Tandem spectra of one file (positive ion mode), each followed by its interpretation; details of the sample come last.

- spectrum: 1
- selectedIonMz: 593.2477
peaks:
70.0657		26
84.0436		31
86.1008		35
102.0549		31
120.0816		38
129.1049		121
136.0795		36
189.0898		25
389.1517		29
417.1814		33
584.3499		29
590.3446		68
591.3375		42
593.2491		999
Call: Small ions: 102.0549 C4H8NO2+, 84.0436 C4H6NO+, 70.0657 C4H8N+. Often a marker: 84.0436 (glutamate or glutamine fragment), 70.0657 (proline immonium); isomers are possible. No formula scored well. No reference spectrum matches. tR 3.3 min.

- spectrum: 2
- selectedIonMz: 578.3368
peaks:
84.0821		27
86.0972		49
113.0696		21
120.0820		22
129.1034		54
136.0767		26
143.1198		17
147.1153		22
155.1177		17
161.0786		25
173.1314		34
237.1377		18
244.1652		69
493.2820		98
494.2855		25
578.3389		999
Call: Small ions: 173.1314 C13H17+, 155.1177 C8H15N2O+. No formula scored well. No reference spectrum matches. tR 3.4 min.

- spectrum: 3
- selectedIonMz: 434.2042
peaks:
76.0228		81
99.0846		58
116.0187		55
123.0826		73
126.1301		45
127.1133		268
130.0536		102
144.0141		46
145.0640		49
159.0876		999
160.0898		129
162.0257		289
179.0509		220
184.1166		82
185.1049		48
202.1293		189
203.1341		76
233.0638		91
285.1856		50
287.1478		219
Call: Tentative composition C23H29N3NaO4+. This ion alone may not settle the call. tR 3.6 min.
Peak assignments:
- 145.0640 C10H9O+
- 185.1049 C10H14N2Na+
- 287.1478 C15H22NNaO3+•

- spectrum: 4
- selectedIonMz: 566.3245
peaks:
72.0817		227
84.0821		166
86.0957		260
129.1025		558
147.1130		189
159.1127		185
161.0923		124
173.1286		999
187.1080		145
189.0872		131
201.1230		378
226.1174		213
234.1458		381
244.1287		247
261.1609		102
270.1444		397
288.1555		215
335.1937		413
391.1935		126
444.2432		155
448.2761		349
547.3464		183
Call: Small ions: 129.1025 C6H13N2O+, 86.0957 C5H12N+. No formula scored well. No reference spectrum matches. tR 4.1 min.

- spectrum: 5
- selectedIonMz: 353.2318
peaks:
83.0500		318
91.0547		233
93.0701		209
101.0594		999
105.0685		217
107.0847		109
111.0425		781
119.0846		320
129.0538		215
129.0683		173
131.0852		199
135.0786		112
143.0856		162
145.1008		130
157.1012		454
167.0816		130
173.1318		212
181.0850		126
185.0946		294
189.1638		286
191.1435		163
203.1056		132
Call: [M+H]+ of C20H32O5; a weak lead is PGI2, CCCCCC(O)C=CC1C(O)CC2OC(=CCCCC(=O)O)CC21 or something close to it. tR 4.2 min.
Structure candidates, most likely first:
- 0.30 6-keto-PGF1a, CCCCCC(O)C=CC1C(O)CC(O)C1CC(=O)CCCCC(=O)O as [M+H-H2O]+
- 0.19 PGI2, CCCCCC(O)C=CC1C(O)CC2OC(=CCCCC(=O)O)CC21 as [M+H]+
- 0.51 something else
Peak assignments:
- 91.0547 C7H7+
- 93.0701 C7H9+
- 101.0594 C5H9O2+
- 105.0685 C8H9+
- 107.0847 C8H11+
- 119.0846 C9H11+
- 129.0538 C6H9O3+
- 131.0852 C10H11+
- 143.0856 C11H11+
- 145.1008 C11H13+
- 157.1012 C12H13+
- 173.1318 C13H17+
- 181.0850 C10H13O3+
- 185.0946 C13H13O+
- 189.1638 C14H21+

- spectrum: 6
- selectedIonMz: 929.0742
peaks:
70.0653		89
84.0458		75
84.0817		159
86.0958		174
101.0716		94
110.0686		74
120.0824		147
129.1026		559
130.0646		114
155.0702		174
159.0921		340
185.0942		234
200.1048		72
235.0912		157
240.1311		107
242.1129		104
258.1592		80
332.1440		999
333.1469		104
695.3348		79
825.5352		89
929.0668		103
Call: Small ions: 155.0702 C8H11O3+, 130.0646 C9H8N+, 129.1026 C6H13N2O+, 86.0958 C5H12N+, 70.0653 C4H8N+. Often a marker: 86.0958 (leucine or isoleucine immonium); isomers are possible. No formula scored well. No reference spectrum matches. tR 4.3 min.

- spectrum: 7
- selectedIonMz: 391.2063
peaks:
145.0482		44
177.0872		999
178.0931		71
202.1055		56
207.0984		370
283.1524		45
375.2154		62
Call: Tentative composition C20H32NaO6+. tR 4.4 min.
Peak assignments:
- 145.0482 C6H9O4+
- 177.0872 C9H14NaO2+
- 207.0984 C10H16NaO3+
- 283.1524 C15H23O5+

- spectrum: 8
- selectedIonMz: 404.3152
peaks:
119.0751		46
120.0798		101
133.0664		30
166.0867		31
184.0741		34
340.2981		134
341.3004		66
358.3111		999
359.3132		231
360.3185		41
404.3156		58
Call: Ion C25H42NO3+, likely [M+H]+ of C25H41NO3; structure open. tR 7.0 min.
Peak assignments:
- 120.0798 C8H10N+
- 340.2981 C24H38N+
- 358.3111 C24H40NO+
- 404.3156 C25H42NO3+ precursor

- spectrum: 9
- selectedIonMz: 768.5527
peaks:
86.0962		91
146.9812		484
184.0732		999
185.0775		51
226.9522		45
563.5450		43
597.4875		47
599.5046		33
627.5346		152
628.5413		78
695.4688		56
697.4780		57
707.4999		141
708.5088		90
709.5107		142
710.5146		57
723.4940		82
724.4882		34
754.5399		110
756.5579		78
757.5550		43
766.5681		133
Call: Tentative composition C43H79NO8P+. A better scan would help confirm this. tR 9.5 min.
Peak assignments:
- 86.0962 C5H12N+
- 184.0732 C5H15NO4P+
- 597.4875 C39H65O4+
- 627.5346 C41H71O4+
- 628.5413 C37H75NO4P+
- 697.4780 C39H70O8P+
- 707.4999 C41H72O7P+
- 709.5107 C41H74O7P+
- 723.4940 C41H72O8P+

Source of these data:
Sample origin: Mus musculus
Mass spectrometer: impact
Study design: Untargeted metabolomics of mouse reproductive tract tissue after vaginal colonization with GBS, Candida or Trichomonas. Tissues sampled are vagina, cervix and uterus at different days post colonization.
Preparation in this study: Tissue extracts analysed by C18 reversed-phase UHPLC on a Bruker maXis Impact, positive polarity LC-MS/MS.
Run details: treatment: Candida colonization; material: uterus; method: C18 RP-UHPLC positive maXis Impact
